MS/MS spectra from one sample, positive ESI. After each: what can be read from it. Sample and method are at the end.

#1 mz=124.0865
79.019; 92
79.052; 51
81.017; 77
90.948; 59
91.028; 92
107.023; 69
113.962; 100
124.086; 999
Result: Ion formula C6H10N3+; adduct and structure open. This scan alone may not settle the call. tR 383 s.

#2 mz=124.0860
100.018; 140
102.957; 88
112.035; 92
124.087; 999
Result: Tentative composition C6H10N3+. This scan alone may not settle the call. tR 385 s.

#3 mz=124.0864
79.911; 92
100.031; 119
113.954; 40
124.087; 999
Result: Ion formula C6H10N3+; adduct and structure open. This scan alone may not settle the call. tR 387 s.

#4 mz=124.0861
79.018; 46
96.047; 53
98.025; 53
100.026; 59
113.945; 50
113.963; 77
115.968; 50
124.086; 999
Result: Ion formula C6H10N3+; adduct and structure open. This scan alone may not settle the call. tR 391 s.

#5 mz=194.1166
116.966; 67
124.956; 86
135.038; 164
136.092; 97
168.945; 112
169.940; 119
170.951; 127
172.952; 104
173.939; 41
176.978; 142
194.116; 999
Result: Tentative composition C11H16NO2+. This scan alone may not settle the call. tR 394 s.

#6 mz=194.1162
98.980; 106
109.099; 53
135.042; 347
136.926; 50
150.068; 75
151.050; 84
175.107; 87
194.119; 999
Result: Tentative composition C11H16NO2+. This scan alone may not settle the call. tR 395 s.
Peak formulas, by exact mass: 194.119 C11H16NO2+ (precursor) | 135.042 C8H7O2+ (C3H9N lost)

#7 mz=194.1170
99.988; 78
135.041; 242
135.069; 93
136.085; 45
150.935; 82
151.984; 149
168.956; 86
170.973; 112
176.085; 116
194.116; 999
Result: Tentative composition C11H16NO2+. tR 396 s.

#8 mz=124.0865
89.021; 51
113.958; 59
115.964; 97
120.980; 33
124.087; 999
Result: Ion formula C6H10N3+; adduct and structure open. This scan alone may not settle the call. tR 397 s.

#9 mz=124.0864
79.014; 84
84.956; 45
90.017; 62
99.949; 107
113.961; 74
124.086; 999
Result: Ion formula C6H10N3+; adduct and structure open. This scan alone may not settle the call. tR 398 s.

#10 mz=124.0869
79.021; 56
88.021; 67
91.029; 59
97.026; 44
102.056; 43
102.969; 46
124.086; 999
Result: Tentative composition C6H10N3+. tR 401 s.

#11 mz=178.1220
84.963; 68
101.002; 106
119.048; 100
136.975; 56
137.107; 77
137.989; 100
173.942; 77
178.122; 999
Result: Tentative composition C11H16NO+. This scan alone may not settle the call. tR 401 s.

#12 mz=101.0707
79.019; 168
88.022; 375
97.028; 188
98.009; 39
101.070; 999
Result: Likely formula C4H8N2O ([M+H]+, ion C4H9N2O+). tR 402 s.

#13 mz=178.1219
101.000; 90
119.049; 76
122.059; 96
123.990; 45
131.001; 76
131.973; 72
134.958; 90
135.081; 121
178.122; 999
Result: Ion formula C11H16NO+; adduct and structure open. This scan alone may not settle the call. tR 402 s.

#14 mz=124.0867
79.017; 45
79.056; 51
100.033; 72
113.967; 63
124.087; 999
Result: Tentative composition C6H10N3+. tR 403 s.

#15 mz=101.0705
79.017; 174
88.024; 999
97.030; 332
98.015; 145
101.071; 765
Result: Likely formula C4H8N2O ([M+H]+, ion C4H9N2O+). Much of the strong signal is not assigned to this ion. tR 405 s.

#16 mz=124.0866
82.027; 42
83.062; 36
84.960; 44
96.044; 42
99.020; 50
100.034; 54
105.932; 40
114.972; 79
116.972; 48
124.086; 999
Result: Tentative composition C6H10N3+. This scan alone may not settle the call. tR 407 s.

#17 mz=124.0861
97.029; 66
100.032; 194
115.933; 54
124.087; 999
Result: Tentative composition C6H10N3+. This scan alone may not settle the call. tR 409 s.

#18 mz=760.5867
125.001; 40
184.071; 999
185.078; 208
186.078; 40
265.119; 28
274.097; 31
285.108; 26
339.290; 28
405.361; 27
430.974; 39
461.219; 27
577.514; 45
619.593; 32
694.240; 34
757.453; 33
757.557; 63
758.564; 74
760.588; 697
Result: Ion formula C42H83NO8P+; adduct and structure open. This scan alone may not settle the call. tR 418 s.

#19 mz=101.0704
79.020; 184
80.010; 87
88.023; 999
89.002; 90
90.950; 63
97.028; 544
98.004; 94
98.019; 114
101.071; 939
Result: Likely formula C4H8N2O ([M+H]+, ion C4H9N2O+). Much of the strong signal is not assigned to this ion. tR 421 s.

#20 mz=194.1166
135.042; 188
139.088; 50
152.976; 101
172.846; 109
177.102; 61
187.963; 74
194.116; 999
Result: Ion formula C11H16NO2+; adduct and structure open. This scan alone may not settle the call. tR 427 s.

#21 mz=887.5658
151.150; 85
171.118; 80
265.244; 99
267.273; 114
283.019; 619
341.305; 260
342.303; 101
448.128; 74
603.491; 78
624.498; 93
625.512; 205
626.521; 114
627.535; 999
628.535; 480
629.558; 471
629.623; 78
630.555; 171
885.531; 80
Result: Likely the lipid PI 38:4 (C47H83O13P, [M+H]+). tR 434 s.
Peak formulas, by exact mass: 629.623 C43H81O2+ | 629.558 C38H78O4P+ | 627.535 C41H71O4+ | 603.491 C38H68O3P+ | 341.305 C21H41O3+ | 283.019 C8H12O9P+ | 171.118 C13H15+

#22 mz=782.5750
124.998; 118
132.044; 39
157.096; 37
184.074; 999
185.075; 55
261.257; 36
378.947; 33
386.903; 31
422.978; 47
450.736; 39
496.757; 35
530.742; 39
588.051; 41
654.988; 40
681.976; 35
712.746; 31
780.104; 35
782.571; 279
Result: Tentative composition C44H81NO8P+. Class: Glycerophospholipids. tR 434 s.

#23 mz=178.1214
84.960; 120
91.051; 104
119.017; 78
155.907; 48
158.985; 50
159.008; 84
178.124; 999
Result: Tentative composition C11H16NO+. This scan alone may not settle the call. tR 435 s.

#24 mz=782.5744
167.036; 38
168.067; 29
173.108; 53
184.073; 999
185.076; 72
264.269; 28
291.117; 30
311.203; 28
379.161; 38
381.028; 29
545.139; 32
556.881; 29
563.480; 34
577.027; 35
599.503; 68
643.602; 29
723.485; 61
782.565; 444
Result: Tentative composition C44H81NO8P+. Class: Glycerophospholipids. tR 438 s.
Peak formulas, by exact mass: 782.565 C44H81NO8P+ (precursor) | 599.503 C39H67O4+ | 184.073 C5H15NO4P+

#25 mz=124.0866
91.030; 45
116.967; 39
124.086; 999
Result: Tentative composition C6H10N3+. This scan alone may not settle the call. tR 441 s.

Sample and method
MS platform: maXis
Run type: pooled QC
Dataset: CalTech murine model autism study
